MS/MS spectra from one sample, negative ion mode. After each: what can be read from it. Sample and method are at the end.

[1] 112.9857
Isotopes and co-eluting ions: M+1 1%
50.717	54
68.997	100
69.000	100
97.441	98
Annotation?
Best ion formula, uncertain: C2F3O2-. A better scan would help confirm this. Much of the strong signal is not assigned to this ion. RT 0.3 min. Energy setting: 30.

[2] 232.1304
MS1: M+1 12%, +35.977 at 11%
68.066	2
68.070	3
73.041	4	C2H5N2O-
74.024	1
99.925	1
115.920	1
145.098	50	C6H13N2O2-
158.130	23	C7H16N3O-
170.130	4	C8H16N3O-
184.109	2
202.120	100	C8H16N3O3-
203.123	3
214.119	3
232.130	57	C9H18N3O4- (precursor)
Annotation?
Tentatively Seryl-lysine, NCCCCC(NC(=O)C(N)CO)C(=O)O or a related isomer (C9H19N3O4, [M-H]-). Class: Carboxylic acids and derivatives. RT 0.7 min. Energy setting: 30.
Candidates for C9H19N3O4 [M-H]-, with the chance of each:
  Seryl-lysine, NCCCCC(NC(=O)C(N)CO)C(=O)O, p=0.69
  other, p=0.31

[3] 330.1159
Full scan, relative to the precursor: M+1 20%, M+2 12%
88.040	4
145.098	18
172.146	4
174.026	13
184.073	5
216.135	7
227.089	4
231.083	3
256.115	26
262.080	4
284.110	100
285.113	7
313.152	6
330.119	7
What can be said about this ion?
Neutral losses: CH2O2 to 284.110, C2H2O3 to 256.115. RT 0.7 min. Energy setting: 30.

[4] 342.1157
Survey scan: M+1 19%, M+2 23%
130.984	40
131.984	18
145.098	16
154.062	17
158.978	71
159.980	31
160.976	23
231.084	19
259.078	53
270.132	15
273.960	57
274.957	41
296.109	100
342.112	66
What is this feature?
Neutral losses: CH2O2 to 296.109. RT 0.7 min. Energy setting: 30.

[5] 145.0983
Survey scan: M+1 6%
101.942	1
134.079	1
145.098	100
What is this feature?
Ion formula C6H13N2O2-; adduct and structure open. Possibly formed in the source. RT 0.7 min. Energy setting: 30.

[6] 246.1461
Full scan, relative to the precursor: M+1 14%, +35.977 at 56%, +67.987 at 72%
74.025	8	C2H4NO2-
102.119	2
112.985	3
145.098	16	C6H13N2O2-
156.114	3
158.130	18	C7H16N3O-
158.995	4
184.022	3
184.109	5	C8H14N3O2-
202.120	100	C8H16N3O3-
246.146	27	C10H20N3O4- (precursor)
Identity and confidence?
Likely Lysyl threonine, CC(O)C(NC(=O)C(N)CCCCN)C(=O)O or a close isomer (C10H21N3O4, [M-H]-). Class: Carboxylic acids and derivatives. RT 0.7 min. Energy setting: 30.
Candidates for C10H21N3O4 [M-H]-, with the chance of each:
  Lysyl threonine, CC(O)C(NC(=O)C(N)CCCCN)C(=O)O, p=0.72
  other, p=0.28

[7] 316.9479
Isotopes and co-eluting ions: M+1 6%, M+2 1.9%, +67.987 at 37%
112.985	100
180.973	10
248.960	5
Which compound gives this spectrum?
Probably not a sample metabolite as such: salt cluster ion, C5HO6F6Na2-. RT 0.7 min. Energy setting: 30.

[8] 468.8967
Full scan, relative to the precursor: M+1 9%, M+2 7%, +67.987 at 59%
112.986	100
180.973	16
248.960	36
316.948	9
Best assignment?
Probably not a sample metabolite as such: salt cluster ion, C7H3O10F6Na3K-. RT 0.7 min. Energy setting: 30.

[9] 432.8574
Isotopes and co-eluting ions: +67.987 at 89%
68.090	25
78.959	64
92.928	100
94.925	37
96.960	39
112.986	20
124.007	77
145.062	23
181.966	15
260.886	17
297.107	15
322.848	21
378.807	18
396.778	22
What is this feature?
No annotation. RT 0.8 min. Energy setting: 30.

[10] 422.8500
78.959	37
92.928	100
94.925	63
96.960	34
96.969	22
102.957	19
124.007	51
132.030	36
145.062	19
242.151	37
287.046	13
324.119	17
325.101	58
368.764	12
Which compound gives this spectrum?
Unassigned. The spectrum may be mixed. RT 0.8 min. Energy setting: 30.

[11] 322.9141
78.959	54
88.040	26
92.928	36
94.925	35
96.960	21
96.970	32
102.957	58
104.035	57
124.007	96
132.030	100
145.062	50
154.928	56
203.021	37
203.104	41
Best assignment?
No annotation. The spectrum may be mixed. RT 0.8 min. Energy setting: 30.

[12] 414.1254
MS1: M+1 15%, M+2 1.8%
59.014	10	C2H3O2-
71.014	8	C3H3O2-
72.993	15	C2HO3-
73.029	5	C3H5O2-
85.029	7	C4H5O2-
87.009	19	C3H3O3-
89.024	9	C3H5O3-
101.024	6	C4H5O3-
103.004	7	C3H3O4-
113.024	13	C5H5O3-
131.035	6	C5H7O4-
175.025	34	C6H7O6-
191.056	8	C7H11O6-
193.035	100	C6H9O7-
What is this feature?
Best ion formula, uncertain: C14H24NO13-. RT 0.8 min. Energy setting: 30.

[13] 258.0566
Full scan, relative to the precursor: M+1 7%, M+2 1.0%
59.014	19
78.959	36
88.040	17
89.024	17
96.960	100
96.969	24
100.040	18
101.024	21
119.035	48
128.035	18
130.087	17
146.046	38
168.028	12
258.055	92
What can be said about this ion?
C8H15ClNO6-; most likely C8H15NO6 as [M+Cl]-. No structure assigned. What was isolated is the M+2 isotope of that ion. RT 0.9 min. Energy setting: 30.

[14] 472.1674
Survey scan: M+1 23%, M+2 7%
55.019	5	C3H3O-
58.030	7	C2H4NO-
59.014	7	C2H3O2-
83.014	22	C4H3O2-
89.024	100	C3H5O3-
96.960	10
117.019	5	C4H5O4-
128.035	6	C5H6NO3-
140.035	6	C6H6NO3-
142.051	47	C6H8NO3-
179.056	8	C6H11O6-
202.072	28	C8H12NO5-
251.078	6	C9H15O8-
472.164	9	C17H30NO14- (precursor)
Best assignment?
Best ion formula, uncertain: C17H30NO14-. RT 0.9 min. Energy setting: 30.

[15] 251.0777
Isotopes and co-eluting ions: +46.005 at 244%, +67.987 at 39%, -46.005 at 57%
59.014	18	C2H3O2-
71.014	13	C3H3O2-
73.029	12	C3H5O2-
85.029	9	C4H5O2-
89.024	41	C3H5O3-
101.024	12	C4H5O3-
113.024	10	C5H5O3-
117.019	63	C4H5O4-
119.035	8	C4H7O4-
135.031	27
139.001	17
161.046	6	C6H9O5-
193.035	15	C6H9O7-
251.078	100	C9H15O8- (precursor)
What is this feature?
Best ion formula, uncertain: C9H15O8-. Another ion of the same compound would help confirm this. RT 0.9 min. Energy setting: 30.

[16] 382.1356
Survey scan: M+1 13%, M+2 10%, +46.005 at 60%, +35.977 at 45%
57.034	9	C3H5O-
59.014	5	C2H3O2-
85.030	5	C4H5O2-
87.009	8	C3H3O3-
96.046	4
96.960	11
99.045	22	C5H7O2-
101.024	11	C4H5O3-
113.024	3
117.019	16	C4H5O4-
142.051	6	C6H8NO3-
143.035	3
161.046	100	C6H9O5-
262.058	4	C9H12NO8-
Identity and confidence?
C14H24NO11-; most likely C14H25NO11 as [M-H]-. No structure assigned. RT 0.9 min. Energy setting: 30.
Candidates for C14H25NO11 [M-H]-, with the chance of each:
  Glycan Lacto-N-biose, CC(=O)NC1C(O)OC(CO)C(O)C1OC1OC(CO)C(O)C(O)C1O, p=0.35
  Gal.beta.1-4GlcNAc, CC(=O)NC1C(O)OC(CO)C(OC2OC(CO)C(O)C(O)C2O)C1O, p=0.21
  PNALA, CC(=O)NC(C=O)C(O)C(OC1OC(CO)C(O)C(O)C1O)C(O)CO, p=0.10
  beta-Galf-(1->4)-GlcpNAc, CC(=O)NC1C(O)OC(CO)C(OC2OC(C(O)CO)C(O)C2O)C1O, p=0.04
  other, p=0.30

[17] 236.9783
71.014	2
73.029	19	C3H5O2-
85.029	1
87.009	3
94.030	1
96.960	43
99.009	3
115.004	6	C4H3O4-
117.019	100	C4H5O4-
118.023	2
120.996	10
125.025	1
129.019	2
Identity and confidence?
Best ion formula, uncertain: C4H7NaO8P-. Another ion of the same compound would help confirm this. The spectrum may be mixed. RT 0.9 min. Energy setting: 30.

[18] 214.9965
73.029	21	C3H5O2-
88.040	4
96.960	5
96.970	13	H2O4P-
99.009	3
114.056	5
116.071	13
117.019	100	C4H5O4-
135.030	6	C4H7O5-
135.045	3
144.009	3
171.078	7
171.150	18
173.093	3
Annotation?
Best ion formula, uncertain: C4H8O8P-. The spectrum may be mixed. RT 1.0 min. Energy setting: 30.
Candidates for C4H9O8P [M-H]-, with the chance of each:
  4-Phospho-erythronate, O=C(O)C(O)C(O)COP(=O)(O)O, p=0.33
  phosphono 4,4,4-trihydroxybutanoate, O=C(CCC(O)(O)O)OP(=O)(O)O, p=0.11
  [(3S)-1,3,4-trihydroxy-2-oxobutyl] dihydrogen phosphate, O=C(C(O)CO)C(O)OP(=O)(O)O, p=0.10
  other, p=0.46

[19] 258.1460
70.030	5	C3H4NO-
73.029	14	C3H5O2-
78.959	13
88.040	7	C3H6NO2-
96.960	17
96.969	6
117.019	80	C4H5O4-
118.023	60
130.087	48	C6H12NO2-
143.119	7	C7H15N2O-
196.145	11	C10H18N3O-
197.129	12	C10H17N2O2-
241.120	7	C11H17N2O4-
258.146	100	C11H20N3O4- (precursor)
What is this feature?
Best ion formula, uncertain: C11H20N3O4-. The spectrum may be mixed. RT 1.0 min. Energy setting: 30.
Candidates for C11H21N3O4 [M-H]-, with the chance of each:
  Gln-Ile, CCC(C)C(NC(=O)C(N)CCC(N)=O)C(=O)O, p=0.06
  Gln-Leu, CC(C)CC(NC(=O)C(N)CCC(N)=O)C(=O)O, p=0.05
  other, p=0.89

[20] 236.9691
71.014	1
73.030	18	C3H5O2-
78.959	1
85.030	2
87.009	3
96.960	43	HO4S-
99.009	3
115.004	4
117.019	100	C4H5O4-
120.996	6
138.864	1
236.968	3	C4H6NaO8S- (precursor)
What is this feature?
Tentatively 3-sulfolactic acid, O=C(O)C(O)CS(=O)(=O)O (C3H6O6S, [M-H+HCOONa]-). Another ion of the same compound would help confirm this. The spectrum may be mixed. RT 1.0 min. Energy setting: 30.

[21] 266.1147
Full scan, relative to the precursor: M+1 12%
81.046	3
119.035	3
119.061	4	C7H7N2-
122.061	15	C7H8NO-
125.035	7	C5H5N2O2-
128.035	100	C5H6NO3-
130.087	8	C6H12NO2-
150.068	6	C7H8N3O-
203.068	3
222.089	5	C10H12N3O3-
222.124	7	C11H16N3O2-
223.157	3
248.104	30	C12H14N3O3-
266.115	90	C12H16N3O4- (precursor)
Best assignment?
Tentatively Agaritine, NC(CCC(=O)NNc1ccc(CO)cc1)C(=O)O (C12H17N3O4, [M-H]-). Class: Carboxylic acids and derivatives. RT 1.3 min. Energy setting: 30.
Candidates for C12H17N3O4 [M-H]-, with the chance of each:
  Agaritine, NC(CCC(=O)NNc1ccc(CO)cc1)C(=O)O, p=0.68
  other, p=0.32

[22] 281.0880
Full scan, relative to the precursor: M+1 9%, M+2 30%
59.014	10	C2H3O2-
61.988	15
71.014	32	C3H3O2-
74.007	9
74.025	8
85.030	30	C4H5O2-
87.009	7	C3H3O3-
89.024	11	C3H5O3-
107.050	6	C7H7O-
113.024	68	C5H5O3-
162.023	12
205.072	7	C8H13O6-
237.088	40
281.088	100	C10H17O9- (precursor)
Annotation?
Best ion formula, uncertain: C10H17O9-. RT 1.3 min. Energy setting: 30.

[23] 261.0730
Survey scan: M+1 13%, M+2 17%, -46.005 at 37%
96.009	44	C4H2NO2-
100.040	28	C4H6NO2-
113.035	27	C4H5N2O2-
128.035	64	C5H6NO3-
133.051	25	C5H9O4-
145.062	73	C5H9N2O3-
169.062	29	C7H9N2O3-
181.051	100
201.052	99	C7H9N2O5-
216.981	58
225.052	41	C9H9N2O5-
231.062	81	C8H11N2O6-
243.063	25	C9H11N2O6-
261.071	70	C9H13N2O7- (precursor)
Best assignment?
Ion formula C9H13N2O7-; adduct and structure open. Class: Carboxylic acids and derivatives. RT 1.3 min. Energy setting: 30.

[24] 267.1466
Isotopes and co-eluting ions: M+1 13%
80.038	8	C4H4N2-•
81.046	12	C4H5N2-
93.046	3	C5H5N2-
108.057	17	C5H6N3-
128.035	3	C5H6NO3-
130.087	74	C6H12NO2-
141.103	8	C7H13N2O-
169.098	2
205.147	3	C11H17N4-
206.130	12	C11H16N3O-
223.156	33	C11H19N4O-
232.109	3	C12H14N3O2-
249.136	4	C12H17N4O2-
267.146	100	C12H19N4O3- (precursor)
Best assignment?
Tentatively Histidinyl-Isoleucine, CCC(C)C(NC(=O)C(N)Cc1c[nH]cn1)C(=O)O or a related isomer (C12H20N4O3, [M-H]-). Class: Carboxylic acids and derivatives. RT 1.3 min. Energy setting: 30.
Candidates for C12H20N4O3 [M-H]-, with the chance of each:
  Histidinyl-Leucine, CC(C)CC(NC(=O)C(N)Cc1c[nH]cn1)C(=O)O, p=0.11
  Histidinyl-Isoleucine, CCC(C)C(NC(=O)C(N)Cc1c[nH]cn1)C(=O)O, p=0.08
  other, p=0.81

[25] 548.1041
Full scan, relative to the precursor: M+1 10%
78.959	39	O3P-
86.009	11
96.969	26	H2O4P-
110.036	91	C4H4N3O-
111.020	28	C4H3N2O2-
211.002	40
278.845	11
323.030	13
359.148	11	C15H23N2O8-
388.329	10
437.070	11	C13H18N4O11P-
548.104	100	C18H23N5O13P- (precursor)
Best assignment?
Tentatively Nc1ccn(C2OC(CO)C(OP(=O)(O)OCC3OC(n4ccc(=O)[nH]c4=O)C(O)C3O)C2O)c(=O)n1 or a related isomer (C18H24N5O13P, [M-H]-). Class: Pyrimidine nucleotides. RT 1.4 min. Energy setting: 30.
Candidates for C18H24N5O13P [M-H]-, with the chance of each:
  Nc1ccn(C2OC(CO)C(OP(=O)(O)OCC3OC(n4ccc(=O)[nH]c4=O)C(O)C3O)C2O)c(=O)n1, p=0.41
  Nc1ccn(C2OC(COP(=O)(O)OC3C(CO)OC(n4ccc(=O)[nH]c4=O)C3O)C(O)C2O)c(=O)n1, p=0.28
  other, p=0.31

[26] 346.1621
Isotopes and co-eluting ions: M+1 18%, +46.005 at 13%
74.025	11	C2H4NO2-
102.056	9	C4H8NO2-
128.035	45	C5H6NO3-
129.103	6	C6H13N2O-
146.046	17	C5H8NO4-
155.083	8	C7H11N2O2-
166.088	9	C9H12NO2-
173.093	14	C7H13N2O3-
217.120	11	C9H17N2O4-
258.146	7	C11H20N3O4-
284.125	8	C12H18N3O5-
302.136	20	C12H20N3O6-
328.155	5
346.162	100	C14H24N3O7- (precursor)
Best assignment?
C14H24N3O7-; most likely C14H25N3O7 as [M-H]-. No structure assigned. RT 1.4 min. Energy setting: 30.
Candidates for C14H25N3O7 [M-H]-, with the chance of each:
  Thr-Val-Glu, CC(C)C(NC(=O)C(N)C(C)O)C(=O)NC(CCC(=O)O)C(=O)O, p=0.12
  Val-Thr-Glu, CC(C)C(N)C(=O)NC(C(=O)NC(CCC(=O)O)C(=O)O)C(C)O, p=0.11
  Leu-Ser-Glu, CC(C)CC(N)C(=O)NC(CO)C(=O)NC(CCC(=O)O)C(=O)O, p=0.10
  CCCC(N)C(=O)NC(C(=O)NC(CCC(=O)O)C(=O)O)C(C)O (in silico), p=0.05
  Ile-Ser-Glu, CCC(C)C(N)C(=O)NC(CO)C(=O)NC(CCC(=O)O)C(=O)O, p=0.04
  other, p=0.58

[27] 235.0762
87.009	19	C3H3O3-
111.009	74	C5H3O3-
113.072	16	C5H9N2O-
148.044	40	C5H10NO2S-
157.062	37	C6H9N2O3-
161.077	11
187.072	9	C7H11N2O4-
205.065	100	C7H13N2O3S-
216.202	8
235.076	95	C8H15N2O4S- (precursor)
Best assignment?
Tentatively Serylmethionine, CSCCC(NC(=O)C(N)CO)C(=O)O or a related isomer (C8H16N2O4S, [M-H]-). Class: Carboxylic acids and derivatives. RT 1.5 min. Energy setting: 30.
Candidates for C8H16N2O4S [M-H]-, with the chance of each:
  Serylmethionine, CSCCC(NC(=O)C(N)CO)C(=O)O, p=0.66
  other, p=0.34

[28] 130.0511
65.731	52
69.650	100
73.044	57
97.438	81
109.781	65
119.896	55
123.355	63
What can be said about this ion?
Ion formula C5H8NO3-; adduct and structure open. A better scan would help confirm this. Much of the strong signal is not assigned to this ion. The spectrum may be mixed. RT 1.6 min. Energy setting: 30.

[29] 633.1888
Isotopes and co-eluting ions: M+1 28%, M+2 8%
59.014	34	C2H3O2-
71.014	40	C3H3O2-
73.030	40	C3H5O2-
85.030	37	C4H5O2-
89.025	64	C3H5O3-
101.025	79	C4H5O3-
113.024	61	C5H5O3-
131.035	100	C5H7O4-
149.046	72	C5H9O5-
263.076	17	C10H15O8-
299.099	23	C10H19O10-
341.110	18	C12H21O11-
395.119	10	C15H23O12-
509.155	24
Identity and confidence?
Best ion formula, uncertain: C23H37O20-. Class: Organooxygen compounds. RT 1.7 min. Energy setting: 30.
Candidates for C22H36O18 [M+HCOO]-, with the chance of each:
  CC(=O)OCC1OC(OC2C(OC3OCC(O)C(O)C3O)COC(OC3COC(O)C(O)C3O)C2O)C(O)C1O (in silico), p=0.08
  CC(=O)OCC1OC(OC2C(OCC3OC(OCC4OC(O)C(O)C4O)C(O)C3O)OC(CO)C2O)C(O)C1O (in silico), p=0.04
  other, p=0.88

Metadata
MS platform: Thermo Scientific Q Exactive Plus
